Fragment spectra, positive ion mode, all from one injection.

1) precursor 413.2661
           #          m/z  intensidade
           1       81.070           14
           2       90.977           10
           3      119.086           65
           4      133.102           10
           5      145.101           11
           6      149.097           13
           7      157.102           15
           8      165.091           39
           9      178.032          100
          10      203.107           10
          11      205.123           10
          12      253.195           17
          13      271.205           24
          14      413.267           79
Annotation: Best ion formula, uncertain: C24H38NaO4+. This scan alone may not settle the call. Elutes at 5.6 min.
Peak assignments: 413.267 = C24H38NaO4+ precursor | 271.205 = C19H27O+ | 253.195 = C19H25+ | 205.123 = C13H17O2+ | 203.107 = C13H15O2+ | 165.091 = C10H13O2+ | 157.102 = C12H13+ | 149.097 = C10H13O+ | 145.101 = C11H13+ | 133.102 = C10H13+ | 119.086 = C9H11+ | 81.070 = C6H9+
Candidates for C24H38O4 [M+Na]+, with the chance of each: C=C1CCC2C(C)(C)CCCC2(C)C1CC=C(CCOC(C)=O)COC(C)=O: 0.11 | C=C1CCCC2C1(C)CCC(C)C2(C)CC=C(CCOC(C)=O)COC(C)=O: 0.10 | Apocholic acid, CC(CCC(=O)O)C1CCC2=C3CCC4CC(O)CCC4(C)C3CC(O)C21C: 0.06 | other: 0.73

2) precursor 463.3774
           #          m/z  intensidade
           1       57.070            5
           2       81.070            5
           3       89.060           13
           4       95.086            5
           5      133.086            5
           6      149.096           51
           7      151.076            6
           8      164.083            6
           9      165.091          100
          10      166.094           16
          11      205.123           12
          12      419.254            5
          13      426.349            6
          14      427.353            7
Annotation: Ion C29H51O4+, likely [M+H]+ of C29H50O4; structure open. Likely class: Prenol lipids. Elutes at 5.9 min.
Peak assignments: 205.123 = C13H17O2+ | 165.091 = C10H13O2+ | 151.076 = C9H11O2+ | 149.096 = C10H13O+ | 95.086 = C7H11+ | 81.070 = C6H9+ | 57.070 = C4H9+
Candidates for C29H50O4 [M+H]+, with the chance of each: Cc1c(C)c2c(c(C)c1O)CCC(C)(CCCC(C)CCCC(C)(O)CCCC(C)(C)O)O2: 0.30 | Cc1c(C)c2c(c(C)c1O)CCC(C)(CCCC(C)CC(O)CC(C)CCCC(C)(C)O)O2: 0.07 | CC1=C(C)C(=O)C(CCC(C)(O)CCCC(C)CCCC(C)CCCC(C)CO)=C(C)C1=O: 0.06 | Cc1c(C)c2c(c(C)c1O)CC(OO)C(C)(CCCC(C)CCCC(C)CCCC(C)C)O2: 0.06 | other: 0.51

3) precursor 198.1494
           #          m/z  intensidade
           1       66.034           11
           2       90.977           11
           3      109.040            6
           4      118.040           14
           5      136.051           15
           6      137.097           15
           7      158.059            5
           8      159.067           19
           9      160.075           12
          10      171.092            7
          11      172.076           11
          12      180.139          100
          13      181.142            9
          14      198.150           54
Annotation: Best ion formula, uncertain: C11H20NO2+. This scan alone may not settle the call. Elutes at 8.2 min.
Peak assignments: 198.150 = C11H20NO2+ precursor | 180.139 = C11H18NO+ loss of H2O | 137.097 = C9H13O+ loss of C2H7NO | 66.034 = C4H4N+

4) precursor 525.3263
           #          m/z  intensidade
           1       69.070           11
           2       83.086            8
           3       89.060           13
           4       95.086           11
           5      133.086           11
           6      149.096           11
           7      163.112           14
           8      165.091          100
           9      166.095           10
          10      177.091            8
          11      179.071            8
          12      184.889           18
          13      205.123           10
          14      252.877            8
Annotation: Fragments with one fitting formula: 163.112 C11H15O+, 149.096 C10H13O+, 133.086 C6H13O3+, 95.086 C7H11+, 89.060 C4H9O2+, 83.086 C6H11+, 69.070 C5H9+. Candidate ion formulas, none certain: C25H49O11+ (score 0.11, explains 74%). Elutes at 6.5 min.

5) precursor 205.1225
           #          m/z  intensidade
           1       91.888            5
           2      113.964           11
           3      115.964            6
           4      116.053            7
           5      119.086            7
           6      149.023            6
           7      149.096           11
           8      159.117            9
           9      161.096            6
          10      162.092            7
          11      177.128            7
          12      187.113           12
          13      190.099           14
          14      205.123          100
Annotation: Ion C13H17O2+, likely [M+H]+ of C13H16O2; structure open. Elutes at 6.1 min.
Peak assignments: 205.123 = C13H17O2+ precursor | 190.099 = C12H14O2+• | 187.113 = C13H15O+ loss of H2O | 177.128 = C12H17O+ loss of CO | 161.096 = C11H13O+ loss of C2H4O | 159.117 = C12H15+ loss of CH2O2 | 149.096 = C10H13O+ loss of C3H4O | 119.086 = C9H11+ loss of C4H6O2
Candidates for C13H16O2 [M+H]+, with the chance of each: 2,5,7,8-tetramethyl-2H-chromen-6-ol, Cc1c(C)c2c(c(C)c1O)C=CC(C)O2: 0.23 | 5-methoxy-2,6,7-trimethyl-2,3-dihydroinden-1-one, COc1cc2c(c(C)c1C)C(=O)C(C)C2: 0.06 | other: 0.71

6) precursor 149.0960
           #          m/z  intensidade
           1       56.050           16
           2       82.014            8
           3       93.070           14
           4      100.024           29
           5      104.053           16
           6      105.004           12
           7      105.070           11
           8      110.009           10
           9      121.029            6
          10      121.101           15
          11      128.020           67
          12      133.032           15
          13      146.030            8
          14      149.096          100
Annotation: Best ion formula, uncertain: C10H13O+. Elutes at 5.7 min.

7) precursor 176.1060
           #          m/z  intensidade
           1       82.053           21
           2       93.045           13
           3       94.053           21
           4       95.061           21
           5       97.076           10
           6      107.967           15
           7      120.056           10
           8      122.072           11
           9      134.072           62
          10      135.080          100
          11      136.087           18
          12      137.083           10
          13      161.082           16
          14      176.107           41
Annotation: Fragments with one fitting formula: 161.082 C8H9N4+, 137.083 C6H9N4+, 136.087 C7H10N3+, 134.072 C7H8N3+, 122.072 C6H8N3+, 120.056 C6H6N3+. Elutes at 7.0 min.

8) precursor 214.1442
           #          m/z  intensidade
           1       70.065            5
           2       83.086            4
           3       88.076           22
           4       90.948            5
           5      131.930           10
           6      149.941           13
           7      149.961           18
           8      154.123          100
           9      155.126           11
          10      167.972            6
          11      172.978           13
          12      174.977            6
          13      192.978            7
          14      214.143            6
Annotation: Losses from the precursor: C2H4O2 to 154.123. Fragments with one fitting formula: 154.123 C9H16NO+, 88.076 C4H10NO+, 70.065 C4H8N+. Candidate ion formulas, none certain: C11H20NO3+ (score 0.14, explains 38%). Elutes at 8.6 min.

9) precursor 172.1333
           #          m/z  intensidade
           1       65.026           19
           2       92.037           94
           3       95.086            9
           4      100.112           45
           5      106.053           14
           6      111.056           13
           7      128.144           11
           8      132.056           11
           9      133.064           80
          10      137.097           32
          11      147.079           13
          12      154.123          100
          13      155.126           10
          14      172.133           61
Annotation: [M+H]+ of C9H17NO2; best candidate, uncertain: gabapentin, NCC1(CC(=O)O)CCCCC1. Elutes at 7.2 min.

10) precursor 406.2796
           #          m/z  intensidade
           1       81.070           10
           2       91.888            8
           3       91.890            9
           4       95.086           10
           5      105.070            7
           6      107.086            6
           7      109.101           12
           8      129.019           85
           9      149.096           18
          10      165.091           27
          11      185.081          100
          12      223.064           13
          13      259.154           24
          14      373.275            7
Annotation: Ion C20H40NO7+, likely [M+NH4]+ of C20H36O7; structure open. This scan alone may not settle the call. Elutes at 5.8 min.
Peak assignments: 259.154 = C13H23O5+ | 185.081 = C9H13O4+ | 165.091 = C10H13O2+ | 149.096 = C10H13O+ | 129.019 = C5H5O4+ | 109.101 = C8H13+ | 107.086 = C8H11+ | 105.070 = C8H9+ | 95.086 = C7H11+ | 81.070 = C6H9+
Candidates for C20H36O7 [M+NH4]+, with the chance of each: CCCCCCOC(=O)C(O)(CC(=O)OCCCC)CC(=O)OCCCC: 0.22 | CCCCCCOC(=O)CC(O)(CC(=O)OCCCC)C(=O)OCCCC (in silico): 0.12 | tributyl 2-ethoxypropane-1,2,3-tricarboxylate, CCCCOC(=O)CC(CC(=O)OCCCC)(OCC)C(=O)OCCCC: 0.03 | other: 0.63

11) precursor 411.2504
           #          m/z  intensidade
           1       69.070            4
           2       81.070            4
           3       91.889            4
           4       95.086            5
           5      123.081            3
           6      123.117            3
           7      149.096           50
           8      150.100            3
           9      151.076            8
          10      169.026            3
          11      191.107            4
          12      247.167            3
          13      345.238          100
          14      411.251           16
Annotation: Ion formula C19H40O7P+; adduct and structure open. This scan alone may not settle the call. Elutes at 5.9 min.

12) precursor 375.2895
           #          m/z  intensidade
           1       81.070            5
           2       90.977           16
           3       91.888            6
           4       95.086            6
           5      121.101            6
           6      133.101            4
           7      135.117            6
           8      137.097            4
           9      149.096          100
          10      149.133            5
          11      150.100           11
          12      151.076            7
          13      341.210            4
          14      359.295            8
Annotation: Ion C24H39O3+, likely [M+H]+ of C24H38O3; structure open. Elutes at 5.7 min.
Peak assignments: 151.076 = C9H11O2+ | 149.133 = C11H17+ | 149.096 = C10H13O+ | 135.117 = C10H15+ | 121.101 = C9H13+ | 95.086 = C7H11+ | 81.070 = C6H9+

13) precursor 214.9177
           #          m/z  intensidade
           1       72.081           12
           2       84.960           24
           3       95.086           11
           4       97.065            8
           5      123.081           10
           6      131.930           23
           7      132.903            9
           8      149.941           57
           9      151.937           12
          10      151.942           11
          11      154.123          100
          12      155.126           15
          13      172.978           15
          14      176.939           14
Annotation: Likely inorganic or metal-containing ion. Elutes at 8.4 min.

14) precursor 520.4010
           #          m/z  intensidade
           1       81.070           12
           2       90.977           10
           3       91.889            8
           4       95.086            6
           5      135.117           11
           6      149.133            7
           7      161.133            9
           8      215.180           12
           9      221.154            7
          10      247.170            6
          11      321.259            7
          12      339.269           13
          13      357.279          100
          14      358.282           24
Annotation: Best ion formula, uncertain: C31H54NO5+. Elutes at 6.7 min.
Peak assignments: 357.279 = C24H37O2+ | 247.170 = C16H23O2+ | 221.154 = C14H21O2+ | 215.180 = C16H23+ | 161.133 = C12H17+ | 149.133 = C11H17+ | 135.117 = C10H15+ | 95.086 = C7H11+ | 81.070 = C6H9+
Candidates for C31H50O5 [M+NH4]+, with the chance of each: CC(CCC(=O)O)C1CCC2C3CCC4CC(OC(=O)C5CCCCC5)CCC4(C)C3CC(O)C12C (in silico): 0.07 | CC(CCC(=O)O)C1CCC2C3C(O)CC4CC(OC(=O)C5CCCCC5)CCC4(C)C3CCC12C (in silico): 0.05 | other: 0.88

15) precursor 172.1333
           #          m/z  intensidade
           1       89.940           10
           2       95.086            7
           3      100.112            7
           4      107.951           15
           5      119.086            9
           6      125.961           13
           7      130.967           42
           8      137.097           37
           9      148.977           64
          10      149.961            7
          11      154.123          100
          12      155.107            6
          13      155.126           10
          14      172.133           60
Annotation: Likely gabapentin, NCC1(CC(=O)O)CCCCC1 or a close isomer (C9H17NO2, [M+H]+). Elutes at 8.7 min.

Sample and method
Organism: Homo sapiens
Mass spectrometer: Q Exactive
Preparation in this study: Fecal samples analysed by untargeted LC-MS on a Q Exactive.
Material: feces
Clinical group: inflammatory bowel disease
Study: IBD Stool Samples Metabolomics
